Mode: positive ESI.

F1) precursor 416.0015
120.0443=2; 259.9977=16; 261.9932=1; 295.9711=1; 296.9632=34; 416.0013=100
Ranked ion formulas (unconfirmed): C19H12Cl2N3O2S+ 0.09. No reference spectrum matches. Retention 6.3 min.

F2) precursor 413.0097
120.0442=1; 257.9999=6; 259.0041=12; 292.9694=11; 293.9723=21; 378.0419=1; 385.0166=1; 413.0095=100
Ion formula C20H12Cl2N3OS+; adduct and structure open. What was isolated is the M+1 isotope of that ion. Retention 6.3 min.

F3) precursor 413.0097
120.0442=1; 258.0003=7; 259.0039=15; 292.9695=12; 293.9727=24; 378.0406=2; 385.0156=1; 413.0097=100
Ion formula C20H12Cl2N3OS+; adduct and structure open. What was isolated is the M+1 isotope of that ion. Retention 6.3 min.

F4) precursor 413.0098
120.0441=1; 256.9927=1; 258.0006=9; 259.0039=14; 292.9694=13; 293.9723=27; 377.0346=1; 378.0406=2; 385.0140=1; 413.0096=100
Ion formula C20H12Cl2N3OS+; adduct and structure open. What was isolated is the M+1 isotope of that ion. Retention 6.2 min.

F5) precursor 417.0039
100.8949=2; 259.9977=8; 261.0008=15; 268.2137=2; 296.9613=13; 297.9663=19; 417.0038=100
Ranked ion formulas (unconfirmed): C16H14ClO9S+ 0.23. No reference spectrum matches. Retention 6.2 min.

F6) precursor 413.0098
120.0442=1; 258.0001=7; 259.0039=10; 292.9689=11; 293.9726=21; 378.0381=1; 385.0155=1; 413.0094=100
Ion formula C20H12Cl2N3OS+; adduct and structure open. What was isolated is the M+1 isotope of that ion. Retention 6.4 min.

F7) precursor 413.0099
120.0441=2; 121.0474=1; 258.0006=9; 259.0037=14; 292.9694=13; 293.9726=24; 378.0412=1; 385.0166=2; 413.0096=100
Ion formula C20H12Cl2N3OS+; adduct and structure open. What was isolated is the M+1 isotope of that ion. Retention 6.3 min.

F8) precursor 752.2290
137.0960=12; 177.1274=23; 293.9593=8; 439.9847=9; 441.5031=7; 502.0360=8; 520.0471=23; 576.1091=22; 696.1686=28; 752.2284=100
Losses from the precursor: C4H8 to 696.1686. Low-mass fragments fit 137.0960 C9H13O+. No confident formula. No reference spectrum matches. Retention 6.2 min.

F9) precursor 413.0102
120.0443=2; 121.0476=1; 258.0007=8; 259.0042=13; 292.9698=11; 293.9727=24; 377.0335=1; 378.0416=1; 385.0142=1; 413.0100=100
Ion C20H12Cl2N3OS+, likely [M+H]+ of C20H11Cl2N3OS; structure open. What was isolated is the M+1 isotope of that ion. Retention 6.1 min.

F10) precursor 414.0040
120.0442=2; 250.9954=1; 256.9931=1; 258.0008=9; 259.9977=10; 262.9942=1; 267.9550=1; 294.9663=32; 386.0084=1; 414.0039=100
Ion formula C20H12Cl2N3OS+; adduct and structure open. What was isolated is the M+2 isotope of that ion. Retention 6.2 min.

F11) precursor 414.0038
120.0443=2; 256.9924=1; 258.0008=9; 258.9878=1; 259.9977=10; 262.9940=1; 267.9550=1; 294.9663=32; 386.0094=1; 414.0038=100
Ion formula C20H12Cl2N3OS+; adduct and structure open. What was isolated is the M+2 isotope of that ion. Retention 6.3 min.

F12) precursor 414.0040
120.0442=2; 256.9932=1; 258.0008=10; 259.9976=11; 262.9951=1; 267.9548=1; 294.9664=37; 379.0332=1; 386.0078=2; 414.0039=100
Ion formula C20H12Cl2N3OS+; adduct and structure open. What was isolated is the M+2 isotope of that ion. Retention 6.2 min.

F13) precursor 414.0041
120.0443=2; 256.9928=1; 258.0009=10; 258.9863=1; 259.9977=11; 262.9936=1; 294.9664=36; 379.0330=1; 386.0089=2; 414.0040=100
Best ion formula, uncertain: C20H12Cl2N3OS+. What was isolated is the M+2 isotope of that ion. Retention 6.3 min.

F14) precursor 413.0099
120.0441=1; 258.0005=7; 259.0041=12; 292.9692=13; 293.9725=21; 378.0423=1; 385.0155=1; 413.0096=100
Ion formula C20H12Cl2N3OS+; adduct and structure open. What was isolated is the M+1 isotope of that ion. Retention 6.4 min.

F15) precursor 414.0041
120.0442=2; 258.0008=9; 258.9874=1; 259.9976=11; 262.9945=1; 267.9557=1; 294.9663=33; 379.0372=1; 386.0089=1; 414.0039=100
Best ion formula, uncertain: C20H12Cl2N3OS+. What was isolated is the M+2 isotope of that ion. Retention 6.4 min.

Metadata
Species: Pseudomonas
Instrument: Q Exactive
Sample metadata: method: collision energy 40; fraction: 21
Dataset: Fractions Pseudomonas
